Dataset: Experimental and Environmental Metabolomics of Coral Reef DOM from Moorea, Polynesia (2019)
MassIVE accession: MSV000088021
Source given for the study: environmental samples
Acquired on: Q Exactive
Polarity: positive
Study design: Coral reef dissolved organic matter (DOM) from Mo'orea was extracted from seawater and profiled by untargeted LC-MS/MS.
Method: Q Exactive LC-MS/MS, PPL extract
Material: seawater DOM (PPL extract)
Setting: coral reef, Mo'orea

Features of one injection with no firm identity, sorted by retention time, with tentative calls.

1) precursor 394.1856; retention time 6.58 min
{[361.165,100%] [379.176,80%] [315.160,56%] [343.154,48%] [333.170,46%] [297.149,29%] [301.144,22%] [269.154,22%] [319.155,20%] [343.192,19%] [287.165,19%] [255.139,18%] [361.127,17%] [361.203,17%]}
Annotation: Tentative composition C20H28NO7+.
Annotated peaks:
255.139 = C17H19O2+
269.154 = C18H21O2+
287.165 = C18H23O3+
297.149 = C19H21O3+ (loss of CH7NO4)
301.144 = C18H21O4+ (loss of C2H7NO3)
315.160 = C19H23O4+ (loss of CH5NO3)
319.155 = C18H23O5+ (loss of C2H5NO2)
333.170 = C19H25O5+ (loss of CH3NO2)

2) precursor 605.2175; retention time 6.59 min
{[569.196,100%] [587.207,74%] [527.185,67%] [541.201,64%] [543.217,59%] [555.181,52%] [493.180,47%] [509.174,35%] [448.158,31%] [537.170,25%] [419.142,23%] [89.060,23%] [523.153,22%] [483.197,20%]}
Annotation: Neutral losses: H2O to 587.207, 2 H2O to 569.196, CH2O2 + H2O to 541.201. Small ions: 89.060 C4H9O2+. Ranked ion formulas (unconfirmed): C23H38N2NaO15+ (score 0.13, explains 100%).

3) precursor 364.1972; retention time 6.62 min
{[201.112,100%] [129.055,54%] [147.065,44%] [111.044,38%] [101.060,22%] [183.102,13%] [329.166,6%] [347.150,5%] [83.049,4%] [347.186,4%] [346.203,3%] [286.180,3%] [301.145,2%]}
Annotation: Tentatively 6-[4-(5-carboxypentanoyloxy)butoxy]-6-oxohexanoic acid, O=C(O)CCCCC(=O)OCCCCOC(=O)CCCCC(=O)O or a related isomer (C16H26O8, [M+NH4]+). Likely class: Carboxylic acids and derivatives.
Structure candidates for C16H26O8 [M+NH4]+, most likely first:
41% 6-[4-(5-carboxypentanoyloxy)butoxy]-6-oxohexanoic acid, O=C(O)CCCCC(=O)OCCCCOC(=O)CCCCC(=O)O
15% 6-[3-(5-carboxypentanoyloxy)butoxy]-6-oxohexanoic acid, CC(CCOC(=O)CCCCC(=O)O)OC(=O)CCCCC(=O)O
44% something else
Annotated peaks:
83.049 = C5H7O+
101.060 = C5H9O2+
111.044 = C6H7O2+
129.055 = C6H9O3+
147.065 = C6H11O4+
183.102 = C10H15O3+
201.112 = C10H17O4+

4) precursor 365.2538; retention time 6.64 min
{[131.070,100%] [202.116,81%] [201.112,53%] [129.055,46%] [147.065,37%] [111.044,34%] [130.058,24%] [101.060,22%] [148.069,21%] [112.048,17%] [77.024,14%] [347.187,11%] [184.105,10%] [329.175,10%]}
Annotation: Tentative composition C18H37O7+. Another ion of the same compound would help confirm this.
Annotated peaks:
77.024 = C2H5O3+
101.060 = C5H9O2+
111.044 = C6H7O2+
129.055 = C6H9O3+
131.070 = C6H11O3+
147.065 = C6H11O4+

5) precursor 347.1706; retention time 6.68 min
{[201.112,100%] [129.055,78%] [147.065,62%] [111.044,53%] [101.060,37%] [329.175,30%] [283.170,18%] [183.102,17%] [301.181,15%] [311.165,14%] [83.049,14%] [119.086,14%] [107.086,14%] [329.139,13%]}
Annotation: Ion C16H27O8+, likely [M+H]+ of C16H26O8; structure open. This scan alone may not settle the call.
Structure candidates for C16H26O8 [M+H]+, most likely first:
18% 6-[4-(5-carboxypentanoyloxy)butoxy]-6-oxohexanoic acid, O=C(O)CCCCC(=O)OCCCCOC(=O)CCCCC(=O)O
5% 6-[3-(5-carboxypentanoyloxy)butoxy]-6-oxohexanoic acid, CC(CCOC(=O)CCCCC(=O)O)OC(=O)CCCCC(=O)O
77% something else
Annotated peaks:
83.049 = C5H7O+
101.060 = C5H9O2+
107.086 = C8H11+
111.044 = C6H7O2+
119.086 = C9H11+
129.055 = C6H9O3+
147.065 = C6H11O4+
183.102 = C10H15O3+
201.112 = C10H17O4+

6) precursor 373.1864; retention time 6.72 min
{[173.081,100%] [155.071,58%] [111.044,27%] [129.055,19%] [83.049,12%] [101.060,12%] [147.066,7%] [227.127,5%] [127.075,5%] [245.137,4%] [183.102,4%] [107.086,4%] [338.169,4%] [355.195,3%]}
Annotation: Ion C18H29O8+, likely [M+H]+ of C18H28O8; structure open.
Structure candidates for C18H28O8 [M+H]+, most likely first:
12% O=C1CCCCC(=O)OCCOC(=O)CCCCC(=O)OCCCCO1 (in silico)
3% O=C1CCCCC(=O)OCCCCOC(=O)CCC(=O)OCCCCO1 (in silico)
85% something else
Annotated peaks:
83.049 = C5H7O+
101.060 = C5H9O2+
111.044 = C6H7O2+
127.075 = C7H11O2+
129.055 = C6H9O3+
147.066 = C6H11O4+
155.071 = C8H11O3+
173.081 = C8H13O4+
183.102 = C10H15O3+

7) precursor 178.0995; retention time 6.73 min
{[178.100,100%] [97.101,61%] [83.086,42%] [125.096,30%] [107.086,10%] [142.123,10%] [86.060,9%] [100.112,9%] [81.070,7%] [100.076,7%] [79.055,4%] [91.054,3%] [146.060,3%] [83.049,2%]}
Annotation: [M+H]+ of C8H16ClNO; best candidate, uncertain: 8-chlorooctanamide, NC(=O)CCCCCCCCl. Likely class: Fatty Acyls.
Structure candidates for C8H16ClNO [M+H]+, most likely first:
64% 8-chlorooctanamide, NC(=O)CCCCCCCCl
36% something else
Annotated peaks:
79.055 = C6H7+ (loss of C2H10ClNO)
81.070 = C6H9+ (loss of C2H8ClNO)
83.086 = C6H11+ (loss of C2H6ClNO)
86.060 = C4H8NO+ (loss of C4H9Cl)
97.101 = C7H13+ (loss of CH4ClNO)
100.076 = C5H10NO+ (loss of C3H7Cl)
100.112 = C6H14N+ (loss of C2H3ClO)
142.123 = C8H16NO+ (loss of HCl)
178.100 = C8H17ClNO+ precursor

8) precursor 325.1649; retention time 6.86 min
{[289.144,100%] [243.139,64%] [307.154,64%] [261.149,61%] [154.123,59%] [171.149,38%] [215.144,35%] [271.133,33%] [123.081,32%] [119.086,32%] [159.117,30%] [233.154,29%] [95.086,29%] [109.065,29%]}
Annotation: Ion C17H25O6+, likely [M+H]+ of C17H24O6; structure open.
Annotated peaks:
95.086 = C7H11+
109.065 = C7H9O+
119.086 = C9H11+
123.081 = C8H11O+
159.117 = C12H15+
215.144 = C15H19O+
233.154 = C15H21O2+ (loss of C2H4O4)
243.139 = C16H19O2+ (loss of CH6O4)
261.149 = C16H21O3+ (loss of CH2O2 + H2O)
271.133 = C17H19O3+ (loss of 3 H2O)
289.144 = C17H21O4+ (loss of 2 H2O)
307.154 = C17H23O5+ (loss of H2O)

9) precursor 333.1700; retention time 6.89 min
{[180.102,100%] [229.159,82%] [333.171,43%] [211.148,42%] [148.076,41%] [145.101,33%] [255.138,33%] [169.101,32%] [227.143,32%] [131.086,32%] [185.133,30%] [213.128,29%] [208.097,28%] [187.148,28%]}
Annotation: The ion is C19H25O5+.
Annotated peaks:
131.086 = C10H11+
145.101 = C11H13+
169.101 = C13H13+
185.133 = C14H17+
187.148 = C14H19+
211.148 = C16H19+
213.128 = C15H17O+
227.143 = C16H19O+
229.159 = C16H21O+
255.138 = C17H19O2+ (loss of C2H6O3)
333.171 = C19H25O5+ precursor

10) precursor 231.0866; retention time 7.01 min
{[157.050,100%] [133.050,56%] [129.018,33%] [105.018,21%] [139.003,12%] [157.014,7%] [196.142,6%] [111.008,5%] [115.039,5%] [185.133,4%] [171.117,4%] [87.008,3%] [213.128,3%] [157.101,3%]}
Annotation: Ion C10H15O6+, likely [M+H]+ of C10H14O6; structure open.
Structure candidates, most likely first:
7% 5-ethoxy-3-ethoxycarbonyl-3-hydroxy-5-oxopentanoic acid, CCOC(=O)CC(O)(CC(=O)O)C(=O)OCC as [M+H-H2O]+
6% CCOC(=O)CC(=O)CC(=O)C(=O)OCC as [M+H]+ (in silico)
5% CCOC(=O)CC(O)(CC(=O)OCC)C(=O)O as [M+H-H2O]+
82% something else
Annotated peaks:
105.018 = C3H5O4+
111.008 = C5H3O3+
115.039 = C5H7O3+
129.018 = C5H5O4+
133.050 = C5H9O4+ (loss of C5H6O2)
157.014 = C6H5O5+ (loss of C4H10O)
157.050 = C7H9O4+ (loss of C3H6O2)

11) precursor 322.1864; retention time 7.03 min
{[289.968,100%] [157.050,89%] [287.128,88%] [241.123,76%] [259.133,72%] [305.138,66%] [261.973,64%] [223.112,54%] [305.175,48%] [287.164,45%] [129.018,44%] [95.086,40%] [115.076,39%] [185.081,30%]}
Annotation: The ion is C14H28NO7+. This scan alone may not settle the call. Much of the strong signal is not assigned to this ion.

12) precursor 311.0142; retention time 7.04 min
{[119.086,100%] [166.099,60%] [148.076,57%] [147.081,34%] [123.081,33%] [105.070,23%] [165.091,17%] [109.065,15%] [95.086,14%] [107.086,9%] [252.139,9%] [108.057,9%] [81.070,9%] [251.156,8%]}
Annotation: Small ions: 109.065 C7H9O+, 107.086 C8H11+, 105.070 C8H9+, 95.086 C7H11+, 81.070 C6H9+.

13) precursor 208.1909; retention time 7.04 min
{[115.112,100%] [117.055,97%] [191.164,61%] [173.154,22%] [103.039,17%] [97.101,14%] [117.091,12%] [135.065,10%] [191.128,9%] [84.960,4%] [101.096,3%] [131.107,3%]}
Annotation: Ion C10H26NO3+, likely [M+NH4]+ of C10H22O3; structure open. Likely class: Organooxygen compounds.
Structure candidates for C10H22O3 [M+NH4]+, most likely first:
17% 1-(1-butoxypropan-2-yloxy)propan-2-ol, CCCCOCC(C)OCC(C)O
83% something else
Annotated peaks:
97.101 = C7H13+
115.112 = C7H15O+ (loss of C3H11NO2)
173.154 = C10H21O2+ (loss of H2O + NH3)
191.164 = C10H23O3+ (loss of NH3)

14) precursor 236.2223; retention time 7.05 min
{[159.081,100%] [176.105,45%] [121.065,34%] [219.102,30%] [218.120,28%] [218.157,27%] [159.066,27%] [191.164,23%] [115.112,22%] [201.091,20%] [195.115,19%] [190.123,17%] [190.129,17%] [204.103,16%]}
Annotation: Neutral losses: C2H7N to 191.164.

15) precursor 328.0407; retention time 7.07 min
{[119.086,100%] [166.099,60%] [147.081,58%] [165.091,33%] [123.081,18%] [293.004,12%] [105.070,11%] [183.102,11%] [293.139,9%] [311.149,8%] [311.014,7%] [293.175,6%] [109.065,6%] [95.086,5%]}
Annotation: Neutral losses: H2O + NH3 to 293.004. Small ions: 123.081 C8H11O+, 119.086 C9H11+, 109.065 C7H9O+, 105.070 C8H9+. Ranked ion formulas (unconfirmed): C14H15ClNO4S+ (score 0.41, explains 75%).

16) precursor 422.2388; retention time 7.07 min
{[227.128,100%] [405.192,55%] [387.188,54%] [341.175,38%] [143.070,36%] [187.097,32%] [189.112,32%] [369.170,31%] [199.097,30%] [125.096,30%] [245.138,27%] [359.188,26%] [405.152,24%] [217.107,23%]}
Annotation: Ion C19H36NO9+, likely [M+NH4]+ of C19H32O9; structure open. This scan alone may not settle the call.
Annotated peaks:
125.096 = C8H13O+
143.070 = C7H11O3+
187.097 = C9H15O4+
189.112 = C9H17O4+
199.097 = C10H15O4+
217.107 = C10H17O5+
227.128 = C12H19O4+

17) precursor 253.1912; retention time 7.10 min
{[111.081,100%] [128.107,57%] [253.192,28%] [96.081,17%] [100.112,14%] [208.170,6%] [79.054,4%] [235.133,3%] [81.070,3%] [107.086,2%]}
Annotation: Ion C14H25N2O2+, likely [M+H]+ of C14H24N2O2; structure open.
Annotated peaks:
79.054 = C6H7+
96.081 = C6H10N+
100.112 = C6H14N+
111.081 = C7H11O+
128.107 = C7H14NO+
208.170 = C13H22NO+ (loss of CH3NO)
253.192 = C14H25N2O2+ precursor

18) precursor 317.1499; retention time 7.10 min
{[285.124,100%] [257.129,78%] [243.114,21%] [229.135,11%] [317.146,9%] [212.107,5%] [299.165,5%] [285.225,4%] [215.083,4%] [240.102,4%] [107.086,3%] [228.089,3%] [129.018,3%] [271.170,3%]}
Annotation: Ion C17H21N2O4+, likely [M+H]+ of C17H20N2O4; structure open.
Annotated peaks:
212.107 = C14H14NO+
243.114 = C14H15N2O2+ (loss of C3H6O2)
257.129 = C15H17N2O2+ (loss of C2H4O2)
285.124 = C16H17N2O3+ (loss of CH4O)
317.146 = C17H21N2O4+ precursor

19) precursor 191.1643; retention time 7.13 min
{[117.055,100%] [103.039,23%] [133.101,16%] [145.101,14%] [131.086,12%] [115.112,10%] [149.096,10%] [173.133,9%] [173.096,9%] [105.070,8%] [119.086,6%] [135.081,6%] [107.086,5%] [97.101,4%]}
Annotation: Tentative composition C10H23O3+. This scan alone may not settle the call. Much of the strong signal is not assigned to this ion.

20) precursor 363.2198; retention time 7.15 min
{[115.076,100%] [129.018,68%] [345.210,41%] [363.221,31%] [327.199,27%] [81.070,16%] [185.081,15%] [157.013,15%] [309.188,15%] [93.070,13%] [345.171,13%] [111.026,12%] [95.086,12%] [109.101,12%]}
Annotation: Neutral losses: H2O to 345.210, 2 H2O to 327.199, 3 H2O to 309.188. Small ions: 157.013 C6H5O5+, 129.018 C5H5O4+, 115.076 C6H11O2+, 109.101 C8H13+, 95.086 C7H11+, 93.070 C7H9+, 81.070 C6H9+. Ranked ion formulas (unconfirmed): C18H35O5S+ (score 0.33, explains 89%).

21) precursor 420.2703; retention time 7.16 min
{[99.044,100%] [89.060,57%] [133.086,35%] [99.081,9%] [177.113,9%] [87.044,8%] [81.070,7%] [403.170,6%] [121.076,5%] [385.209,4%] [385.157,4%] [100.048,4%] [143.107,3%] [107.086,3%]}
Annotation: Small ions: 133.086 C6H13O3+, 99.081 C6H11O+, 99.044 C5H7O2+, 89.060 C4H9O2+, 87.044 C4H7O2+, 81.070 C6H9+.

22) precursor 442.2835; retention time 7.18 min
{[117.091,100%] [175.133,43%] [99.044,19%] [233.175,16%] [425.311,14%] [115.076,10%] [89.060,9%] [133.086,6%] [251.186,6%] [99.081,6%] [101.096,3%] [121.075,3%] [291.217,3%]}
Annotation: Small ions: 133.086 C6H13O3+, 117.091 C6H13O2+, 115.076 C6H11O2+, 99.081 C6H11O+, 99.044 C5H7O2+, 89.060 C4H9O2+. Ranked ion formulas (unconfirmed): C20H44NO7S+ (score 0.12, explains 86%).

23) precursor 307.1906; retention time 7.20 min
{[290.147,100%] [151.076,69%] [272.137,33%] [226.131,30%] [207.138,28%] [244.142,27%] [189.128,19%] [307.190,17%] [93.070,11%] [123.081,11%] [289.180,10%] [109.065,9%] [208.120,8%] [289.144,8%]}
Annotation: The ion is C18H27O4+. This scan alone may not settle the call. Much of the strong signal is not assigned to this ion.

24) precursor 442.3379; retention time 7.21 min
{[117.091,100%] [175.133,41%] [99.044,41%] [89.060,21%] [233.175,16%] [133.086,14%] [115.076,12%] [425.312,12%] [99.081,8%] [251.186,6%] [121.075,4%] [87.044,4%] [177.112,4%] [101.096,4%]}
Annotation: Tentatively PPG (7), CC(O)COC(C)COC(C)COC(C)COC(C)COC(C)COC(C)CO or a related isomer (C21H44O8, [M+NH4]+).
Annotated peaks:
89.060 = C4H9O2+
99.044 = C5H7O2+
99.081 = C6H11O+
115.076 = C6H11O2+
117.091 = C6H13O2+
133.086 = C6H13O3+
175.133 = C9H19O3+
233.175 = C12H25O4+
251.186 = C12H27O5+
425.312 = C21H45O8+ (loss of NH3)

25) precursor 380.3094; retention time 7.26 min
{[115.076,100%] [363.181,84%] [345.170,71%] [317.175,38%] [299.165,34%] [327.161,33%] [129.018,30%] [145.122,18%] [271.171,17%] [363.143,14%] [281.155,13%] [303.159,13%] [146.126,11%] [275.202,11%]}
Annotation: Small ions: 145.122 C8H17O2+, 129.018 C5H5O4+, 115.076 C6H11O2+.

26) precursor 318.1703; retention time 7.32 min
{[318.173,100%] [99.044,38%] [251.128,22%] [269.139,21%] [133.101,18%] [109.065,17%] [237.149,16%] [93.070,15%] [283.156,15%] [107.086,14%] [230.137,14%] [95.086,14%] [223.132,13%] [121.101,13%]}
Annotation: Small ions: 133.101 C10H13+, 121.101 C9H13+, 109.065 C7H9O+, 107.086 C8H11+, 99.044 C5H7O2+, 95.086 C7H11+, 93.070 C7H9+.

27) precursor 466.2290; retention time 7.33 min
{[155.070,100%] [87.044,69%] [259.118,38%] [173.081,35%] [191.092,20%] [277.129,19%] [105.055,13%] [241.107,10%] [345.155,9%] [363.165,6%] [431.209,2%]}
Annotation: [M+NH4]+ of C20H32O11, probably CC(O)CC(=O)OC(C)CC(=O)OC(C)CC(=O)OC(C)CC(=O)OC(C)CC(=O)O.
Structure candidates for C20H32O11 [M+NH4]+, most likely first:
74% CC(O)CC(=O)OC(C)CC(=O)OC(C)CC(=O)OC(C)CC(=O)OC(C)CC(=O)O
26% something else
Annotated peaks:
87.044 = C4H7O2+
105.055 = C4H9O3+
155.070 = C8H11O3+
173.081 = C8H13O4+
191.092 = C8H15O5+
241.107 = C12H17O5+
259.118 = C12H19O6+
277.129 = C12H21O7+
345.155 = C16H25O8+
363.165 = C16H27O9+

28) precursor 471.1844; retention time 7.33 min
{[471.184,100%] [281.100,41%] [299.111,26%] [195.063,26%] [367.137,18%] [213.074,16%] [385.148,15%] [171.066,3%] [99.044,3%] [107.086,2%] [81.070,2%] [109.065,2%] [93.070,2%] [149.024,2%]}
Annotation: [M+Na]+ of C20H32O11, probably CC(O)CC(=O)OC(C)CC(=O)OC(C)CC(=O)OC(C)CC(=O)OC(C)CC(=O)O.
Structure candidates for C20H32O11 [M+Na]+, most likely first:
76% CC(O)CC(=O)OC(C)CC(=O)OC(C)CC(=O)OC(C)CC(=O)OC(C)CC(=O)O
24% something else
Annotated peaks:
81.070 = C6H9+
99.044 = C5H7O2+
107.086 = C8H11+
109.065 = C7H9O+
171.066 = C8H11O4+
195.063 = C8H12NaO4+
213.074 = C8H14NaO5+
281.100 = C12H18NaO6+
299.111 = C12H20NaO7+
367.137 = C16H24NaO8+
385.148 = C16H26NaO9+ (loss of C4H6O2)
471.184 = C20H32NaO11+ precursor

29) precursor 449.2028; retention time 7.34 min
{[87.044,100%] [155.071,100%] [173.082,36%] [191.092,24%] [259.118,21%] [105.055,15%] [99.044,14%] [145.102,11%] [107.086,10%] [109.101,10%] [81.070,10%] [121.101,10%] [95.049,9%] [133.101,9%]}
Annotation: Tentatively CC(O)CC(=O)OC(C)CC(=O)OC(C)CC(=O)OC(C)CC(=O)OC(C)CC(=O)O or a related isomer (C20H32O11, [M+H]+). Likely class: Carboxylic acids and derivatives.
Structure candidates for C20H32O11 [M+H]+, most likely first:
31% CC(O)CC(=O)OC(C)CC(=O)OC(C)CC(=O)OC(C)CC(=O)OC(C)CC(=O)O
69% something else
Annotated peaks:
81.070 = C6H9+
87.044 = C4H7O2+
95.049 = C6H7O+
99.044 = C5H7O2+
105.055 = C4H9O3+
107.086 = C8H11+
109.101 = C8H13+
121.101 = C9H13+
133.101 = C10H13+
145.102 = C11H13+
155.071 = C8H11O3+
173.082 = C8H13O4+
191.092 = C8H15O5+
259.118 = C12H19O6+
